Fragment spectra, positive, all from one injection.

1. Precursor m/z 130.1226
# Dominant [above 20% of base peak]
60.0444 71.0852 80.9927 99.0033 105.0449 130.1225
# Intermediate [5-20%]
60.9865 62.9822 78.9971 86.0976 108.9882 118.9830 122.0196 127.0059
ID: C7H16NO+; most likely C7H15NO as [M+H]+. No structure assigned. Some main peaks are unassigned, so the spectrum may be mixed. Elutes at 631 s.

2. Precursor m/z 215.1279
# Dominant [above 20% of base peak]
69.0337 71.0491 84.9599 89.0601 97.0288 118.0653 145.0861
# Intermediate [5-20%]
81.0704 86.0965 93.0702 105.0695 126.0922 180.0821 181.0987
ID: By mass alone: 145.0861 C7H13O3+, 118.0653 C8H8N+, 97.0288 C5H5O2+, 71.0491 C4H7O+, 69.0337 C4H5O+. Elutes at 632 s.

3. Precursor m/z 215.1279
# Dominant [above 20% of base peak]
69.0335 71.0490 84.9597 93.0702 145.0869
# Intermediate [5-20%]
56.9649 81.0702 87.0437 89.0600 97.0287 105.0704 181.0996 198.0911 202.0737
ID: Best ion formula, uncertain: C11H19O4+. Estimated probability 0.51. Elutes at 633 s.

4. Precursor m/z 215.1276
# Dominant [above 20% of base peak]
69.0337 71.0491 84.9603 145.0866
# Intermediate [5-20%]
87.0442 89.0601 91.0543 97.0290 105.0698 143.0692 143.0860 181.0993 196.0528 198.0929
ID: Best ion formula, uncertain: C11H19O4+. This ion alone may not settle the call. Estimated probability 0.67. Elutes at 635 s.

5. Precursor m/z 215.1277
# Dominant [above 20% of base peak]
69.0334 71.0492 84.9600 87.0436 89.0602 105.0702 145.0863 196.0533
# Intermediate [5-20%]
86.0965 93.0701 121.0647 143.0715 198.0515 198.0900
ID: By mass alone: 145.0863 C7H13O3+, 89.0602 C4H9O2+, 87.0436 C4H7O2+, 71.0492 C4H7O+, 69.0334 C4H5O+. Elutes at 636 s.

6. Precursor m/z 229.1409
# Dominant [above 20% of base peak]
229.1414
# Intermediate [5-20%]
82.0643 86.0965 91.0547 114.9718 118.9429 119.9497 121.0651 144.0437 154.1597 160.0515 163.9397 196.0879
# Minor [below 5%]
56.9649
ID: By mass alone: 86.0965 C5H12N+. Elutes at 653 s.

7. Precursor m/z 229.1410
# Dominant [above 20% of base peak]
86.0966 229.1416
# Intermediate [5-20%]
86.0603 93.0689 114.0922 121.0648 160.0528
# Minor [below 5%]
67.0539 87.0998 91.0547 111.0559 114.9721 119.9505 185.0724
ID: By mass alone: 86.0966 C5H12N+. Elutes at 658 s.

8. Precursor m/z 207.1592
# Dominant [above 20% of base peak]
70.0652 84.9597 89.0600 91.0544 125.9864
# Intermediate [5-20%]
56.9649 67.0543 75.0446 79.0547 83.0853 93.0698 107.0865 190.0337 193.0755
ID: By mass alone: 89.0600 C4H9O2+, 75.0446 C3H7O2+, 70.0652 C4H8N+. Elutes at 658 s.

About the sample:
Species: Streptomyces
Instrument: maXis
Preparation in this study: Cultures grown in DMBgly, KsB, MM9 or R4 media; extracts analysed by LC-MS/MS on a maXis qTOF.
Sample metadata: medium: R4; strain: DH12
Study: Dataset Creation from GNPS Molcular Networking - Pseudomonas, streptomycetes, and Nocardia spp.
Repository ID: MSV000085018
